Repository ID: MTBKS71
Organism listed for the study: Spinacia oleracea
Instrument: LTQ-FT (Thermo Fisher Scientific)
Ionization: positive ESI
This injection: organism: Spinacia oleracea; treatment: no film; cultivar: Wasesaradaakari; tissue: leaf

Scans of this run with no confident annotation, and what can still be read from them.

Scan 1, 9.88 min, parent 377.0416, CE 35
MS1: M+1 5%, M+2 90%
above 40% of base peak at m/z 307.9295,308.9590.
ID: Likely inorganic or metal-containing ion. A better scan would help confirm this.

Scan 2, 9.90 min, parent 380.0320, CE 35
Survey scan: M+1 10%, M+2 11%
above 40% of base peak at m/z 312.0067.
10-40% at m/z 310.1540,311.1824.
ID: Likely inorganic or metal-containing ion. A better scan would help confirm this.

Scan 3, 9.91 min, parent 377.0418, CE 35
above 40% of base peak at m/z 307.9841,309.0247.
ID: Likely inorganic or metal-containing ion. A better scan would help confirm this.

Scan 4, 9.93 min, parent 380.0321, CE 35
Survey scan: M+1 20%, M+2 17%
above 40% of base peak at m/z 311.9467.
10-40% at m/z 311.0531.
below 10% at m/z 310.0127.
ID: Likely inorganic or metal-containing ion. A better scan would help confirm this.

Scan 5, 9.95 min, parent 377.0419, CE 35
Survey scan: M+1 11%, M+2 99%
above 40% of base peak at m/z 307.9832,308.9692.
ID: Likely inorganic or metal-containing ion. A better scan would help confirm this.

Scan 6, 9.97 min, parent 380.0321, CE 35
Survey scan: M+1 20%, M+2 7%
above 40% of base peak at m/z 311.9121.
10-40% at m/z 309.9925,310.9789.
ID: Likely inorganic or metal-containing ion. A better scan would help confirm this.

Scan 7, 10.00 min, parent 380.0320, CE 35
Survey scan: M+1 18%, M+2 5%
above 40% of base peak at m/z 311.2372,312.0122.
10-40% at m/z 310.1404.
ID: Likely inorganic or metal-containing ion. A better scan would help confirm this.

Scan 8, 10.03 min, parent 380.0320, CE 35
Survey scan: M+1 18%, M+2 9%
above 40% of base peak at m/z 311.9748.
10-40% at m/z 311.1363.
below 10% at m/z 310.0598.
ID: Likely inorganic or metal-containing ion. A better scan would help confirm this.

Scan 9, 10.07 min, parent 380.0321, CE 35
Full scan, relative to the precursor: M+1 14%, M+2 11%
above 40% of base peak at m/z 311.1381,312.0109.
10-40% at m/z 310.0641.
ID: Likely inorganic or metal-containing ion. A better scan would help confirm this.

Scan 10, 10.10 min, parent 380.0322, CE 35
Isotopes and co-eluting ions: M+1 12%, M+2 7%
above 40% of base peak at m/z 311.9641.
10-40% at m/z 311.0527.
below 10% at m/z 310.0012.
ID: Likely inorganic or metal-containing ion. A better scan would help confirm this.

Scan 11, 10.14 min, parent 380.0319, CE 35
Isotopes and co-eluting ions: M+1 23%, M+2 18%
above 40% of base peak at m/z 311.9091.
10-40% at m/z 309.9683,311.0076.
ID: Likely inorganic or metal-containing ion. A better scan would help confirm this.

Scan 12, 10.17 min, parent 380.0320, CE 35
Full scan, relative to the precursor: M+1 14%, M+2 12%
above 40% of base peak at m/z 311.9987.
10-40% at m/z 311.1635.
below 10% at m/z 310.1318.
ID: Likely inorganic or metal-containing ion. A better scan would help confirm this.

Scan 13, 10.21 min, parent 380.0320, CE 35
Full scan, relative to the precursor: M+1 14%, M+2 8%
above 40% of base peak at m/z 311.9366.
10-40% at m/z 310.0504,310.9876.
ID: Likely inorganic or metal-containing ion. A better scan would help confirm this.

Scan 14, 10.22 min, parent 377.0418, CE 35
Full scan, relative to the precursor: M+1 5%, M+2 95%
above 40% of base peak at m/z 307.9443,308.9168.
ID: Likely inorganic or metal-containing ion. A better scan would help confirm this.

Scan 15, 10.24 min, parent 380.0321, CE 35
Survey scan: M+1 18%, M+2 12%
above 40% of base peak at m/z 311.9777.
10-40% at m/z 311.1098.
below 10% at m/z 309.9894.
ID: Likely inorganic or metal-containing ion. A better scan would help confirm this.

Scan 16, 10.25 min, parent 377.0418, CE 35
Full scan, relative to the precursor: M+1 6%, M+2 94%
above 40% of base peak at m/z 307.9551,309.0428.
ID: Likely inorganic or metal-containing ion. A better scan would help confirm this.

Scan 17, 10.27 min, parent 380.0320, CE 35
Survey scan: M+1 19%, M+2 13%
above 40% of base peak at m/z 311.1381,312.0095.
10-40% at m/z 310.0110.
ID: Likely inorganic or metal-containing ion. A better scan would help confirm this.

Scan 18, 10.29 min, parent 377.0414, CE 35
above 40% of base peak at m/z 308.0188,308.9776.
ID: Likely inorganic or metal-containing ion. A better scan would help confirm this.

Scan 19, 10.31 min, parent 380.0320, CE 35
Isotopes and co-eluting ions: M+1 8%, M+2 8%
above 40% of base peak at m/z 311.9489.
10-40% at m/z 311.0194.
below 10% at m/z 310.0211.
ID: Likely inorganic or metal-containing ion. A better scan would help confirm this.
